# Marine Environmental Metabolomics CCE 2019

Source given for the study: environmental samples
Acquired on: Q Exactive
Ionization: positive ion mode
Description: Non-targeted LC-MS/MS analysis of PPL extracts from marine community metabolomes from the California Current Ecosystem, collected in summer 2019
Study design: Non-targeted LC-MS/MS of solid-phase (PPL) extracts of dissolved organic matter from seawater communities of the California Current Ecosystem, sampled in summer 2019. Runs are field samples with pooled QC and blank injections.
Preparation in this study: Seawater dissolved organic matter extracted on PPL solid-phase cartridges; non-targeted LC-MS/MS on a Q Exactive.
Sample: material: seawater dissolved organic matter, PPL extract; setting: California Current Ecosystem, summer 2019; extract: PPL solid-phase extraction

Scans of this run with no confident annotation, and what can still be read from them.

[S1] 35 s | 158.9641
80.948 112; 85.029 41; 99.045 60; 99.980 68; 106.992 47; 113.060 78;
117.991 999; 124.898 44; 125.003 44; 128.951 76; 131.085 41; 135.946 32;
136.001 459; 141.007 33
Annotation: Likely inorganic or metal-containing ion. This scan alone may not settle the call.

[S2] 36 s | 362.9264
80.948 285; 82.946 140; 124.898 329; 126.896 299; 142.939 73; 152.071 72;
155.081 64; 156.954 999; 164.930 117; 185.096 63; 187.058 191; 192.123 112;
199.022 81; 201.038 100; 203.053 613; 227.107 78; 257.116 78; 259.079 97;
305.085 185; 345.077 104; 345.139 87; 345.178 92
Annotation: Likely inorganic or metal-containing ion. This scan alone may not settle the call.

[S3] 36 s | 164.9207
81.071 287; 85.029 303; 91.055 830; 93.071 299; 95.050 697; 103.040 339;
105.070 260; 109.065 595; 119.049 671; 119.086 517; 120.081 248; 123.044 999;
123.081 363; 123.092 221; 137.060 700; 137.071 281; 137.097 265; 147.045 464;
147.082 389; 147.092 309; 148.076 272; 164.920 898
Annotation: No formula scored well. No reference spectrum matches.

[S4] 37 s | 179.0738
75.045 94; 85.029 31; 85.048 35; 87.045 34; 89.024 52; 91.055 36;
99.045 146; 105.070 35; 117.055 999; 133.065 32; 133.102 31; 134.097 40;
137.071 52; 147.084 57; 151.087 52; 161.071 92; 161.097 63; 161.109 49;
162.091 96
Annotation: C7H15O3S+; most likely C7H15O3S as [M]+. No structure assigned.
Chance of each structure for C7H15O3S [M]+: (4-carboxy-3-hydroxybutyl)-dimethylsulfanium, C[S+](C)CCC(O)CC(=O)O: 40% | COC(=O)C(O)CC[S+](C)C (in silico): 3% | not listed: 57%
Annotated peaks: m/z 117.055 C5H9O3+ (C2H6S lost) | m/z 99.045 C5H7O2+ (C2H8OS lost) | m/z 89.024 C3H5O3+ (C4H10S lost) | m/z 75.045 C3H7O2+ (C4H8OS lost)

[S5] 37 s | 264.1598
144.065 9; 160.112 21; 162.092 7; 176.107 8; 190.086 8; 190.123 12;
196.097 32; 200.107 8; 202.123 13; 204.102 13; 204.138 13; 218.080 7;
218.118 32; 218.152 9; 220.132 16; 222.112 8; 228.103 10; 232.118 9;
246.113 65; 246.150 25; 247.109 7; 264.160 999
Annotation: Best ion formula, uncertain: C15H22NO3+. This scan alone may not settle the call.
Annotated peaks: m/z 264.160 C15H22NO3+ (precursor) | m/z 246.150 C15H20NO2+ (H2O lost) | m/z 218.118 C13H16NO2+ (C2H6O lost) | m/z 204.138 C13H18NO+ (C2H4O2 lost) | m/z 204.102 C12H14NO2+ (C3H8O lost) | m/z 202.123 C13H16NO+ (C2H6O2 lost) | m/z 196.097 C10H14NO3+ (C5H8 lost) | m/z 190.123 C12H16NO+ (C3H6O2 lost) | m/z 190.086 C11H12NO2+ (C4H10O lost) | m/z 162.092 C10H12NO+ (C5H10O2 lost) | m/z 160.112 C11H14N+ (C4H8O3 lost) | m/z 144.065 C6H10NO3+ (C9H12 lost)

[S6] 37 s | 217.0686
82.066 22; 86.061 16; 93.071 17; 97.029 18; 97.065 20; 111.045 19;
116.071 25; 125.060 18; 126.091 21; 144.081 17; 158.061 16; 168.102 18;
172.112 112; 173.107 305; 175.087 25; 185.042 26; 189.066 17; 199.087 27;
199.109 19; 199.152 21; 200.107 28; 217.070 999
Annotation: Best ion formula, uncertain: C7H14NaO6+. This scan alone may not settle the call.

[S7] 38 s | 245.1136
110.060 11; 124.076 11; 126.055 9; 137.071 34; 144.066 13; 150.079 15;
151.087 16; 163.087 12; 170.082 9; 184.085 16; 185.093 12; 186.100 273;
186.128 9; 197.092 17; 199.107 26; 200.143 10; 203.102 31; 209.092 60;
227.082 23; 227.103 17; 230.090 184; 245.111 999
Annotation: Precursor loses 2 H2O to 209.092. By mass alone: 137.071 C7H9N2O+. No formula scored well. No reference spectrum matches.

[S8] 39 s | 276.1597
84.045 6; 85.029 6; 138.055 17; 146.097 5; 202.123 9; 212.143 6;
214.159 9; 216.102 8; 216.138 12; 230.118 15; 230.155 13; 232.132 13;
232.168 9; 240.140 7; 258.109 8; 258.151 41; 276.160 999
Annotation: Composition C16H22NO3+; not identified further.
Chance of each structure for C16H21NO3 [M+H]+: O=C1CC2=C(CCCN3CCC4=CCC(O)CC423)CO1: 11% | Annotine, CC12CC34C5CCCN3CC=CC4(O)C1CC5OC2=O: 7% | Annotinine, CC1CC23C4CCCN2CC2OC2C13C1CC4OC1=O: 5% | not listed: 77%
Annotated peaks: m/z 276.160 C16H22NO3+ (precursor) | m/z 240.140 C16H18NO+ (2 H2O lost) | m/z 230.155 C15H20NO+ (CH2O2 lost) | m/z 230.118 C14H16NO2+ (C2H6O lost) | m/z 216.138 C14H18NO+ (C2H4O2 lost) | m/z 214.159 C15H20N+ (CH2O3 lost) | m/z 212.143 C15H18N+ (CH2O2 + H2O lost) | m/z 202.123 C13H16NO+ (C3H6O2 lost) | m/z 146.097 C10H12N+ (C6H10O3 lost) | m/z 138.055 C7H8NO2+ (C9H14O lost) | m/z 85.029 C4H5O2+ (C12H17NO lost) | m/z 84.045 C4H6NO+ (C12H16O2 lost)
